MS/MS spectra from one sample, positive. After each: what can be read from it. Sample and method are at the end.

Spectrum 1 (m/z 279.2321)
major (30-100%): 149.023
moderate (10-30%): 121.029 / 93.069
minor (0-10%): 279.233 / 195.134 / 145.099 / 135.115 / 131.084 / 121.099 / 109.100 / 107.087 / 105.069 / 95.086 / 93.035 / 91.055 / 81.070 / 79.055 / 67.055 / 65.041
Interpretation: Composition C18H31O2+; not identified further. Much of the strong signal is not assigned to this ion. tR 404 s.

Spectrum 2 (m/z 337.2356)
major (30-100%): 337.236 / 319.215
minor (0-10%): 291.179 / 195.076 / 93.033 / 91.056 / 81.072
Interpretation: Ion formula probably C18H34NaO4+. Another ion of the same compound would help confirm this. tR 404 s.

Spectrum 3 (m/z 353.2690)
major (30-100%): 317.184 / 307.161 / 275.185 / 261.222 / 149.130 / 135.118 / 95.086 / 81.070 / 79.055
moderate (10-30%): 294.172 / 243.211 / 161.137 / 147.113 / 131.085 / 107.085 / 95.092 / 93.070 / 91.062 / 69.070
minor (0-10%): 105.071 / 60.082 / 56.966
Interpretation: Ion formula probably C21H37O4+. tR 404 s.

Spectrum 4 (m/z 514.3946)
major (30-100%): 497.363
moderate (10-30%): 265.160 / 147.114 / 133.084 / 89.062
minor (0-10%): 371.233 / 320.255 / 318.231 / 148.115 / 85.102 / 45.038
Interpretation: Ion formula probably C25H56NO9+. A better scan would help confirm this. tR 405 s.

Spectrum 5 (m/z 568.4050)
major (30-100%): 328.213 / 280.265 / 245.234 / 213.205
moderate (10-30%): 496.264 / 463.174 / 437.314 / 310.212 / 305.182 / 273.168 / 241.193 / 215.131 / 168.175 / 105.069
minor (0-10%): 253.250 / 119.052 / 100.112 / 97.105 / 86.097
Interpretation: Low-mass fragments fit 168.175 C11H22N+, 100.112 C6H14N+, 86.097 C5H12N+. No confident formula. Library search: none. tR 405 s.

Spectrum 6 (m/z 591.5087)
major (30-100%): 296.259 [C18H34NO2+] / 279.231 [C18H31O2+]
moderate (10-30%): 294.251
minor (0-10%): 294.236 / 280.260 / 278.247 / 276.239 / 261.214 / 241.199 / 212.202 / 161.135 / 137.132 / 95.087 [C7H11+] / 81.071
Interpretation: Ion formula probably C36H67N2O4+. Another ion of the same compound would help confirm this. tR 406 s.

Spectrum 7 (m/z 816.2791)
major (30-100%): 816.284 [C50H42NO10+ precursor] / 309.077 [C18H13O5+]
moderate (10-30%): 563.171 [C34H27O8+] / 399.121 / 291.064 [C18H11O4+]
minor (0-10%): 772.544 / 563.202 / 427.115 / 321.081 / 321.073 / 310.070 / 308.065 [C10H14NO10+] / 91.056 [C7H7+]
Interpretation: [M+NH4]+ of C50H38O10; best candidate, uncertain: O=C(Cc1ccccc1)Oc1c(OC(=O)Cc2ccccc2)c(-c2ccc(O)cc2)c(OC(=O)Cc2ccccc2)c(OC(=O)Cc2ccccc2)c1-c1ccc(O)cc1. tR 406 s.
Structure candidates for C50H38O10 [M+NH4]+, most likely first: 0.51 O=C(Cc1ccccc1)Oc1c(OC(=O)Cc2ccccc2)c(-c2ccc(O)cc2)c(OC(=O)Cc2ccccc2)c(OC(=O)Cc2ccccc2)c1-c1ccc(O)cc1 | 0.49 none of these

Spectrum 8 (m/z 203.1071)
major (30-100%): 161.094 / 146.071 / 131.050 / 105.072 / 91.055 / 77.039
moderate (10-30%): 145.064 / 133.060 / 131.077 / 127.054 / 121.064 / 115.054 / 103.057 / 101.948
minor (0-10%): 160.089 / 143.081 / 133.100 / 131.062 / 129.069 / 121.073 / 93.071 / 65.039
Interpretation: Composition C13H15O2+; not identified further. Another ion of the same compound would help confirm this. Much of the strong signal is not assigned to this ion. tR 407 s.

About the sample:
Source given for the study: unidentified soil organisms
MS platform: TripleTOF 5600
Material: soil
Method: positive mode, TripleTOF 5600
Title: Nitrogen deposition soil samples
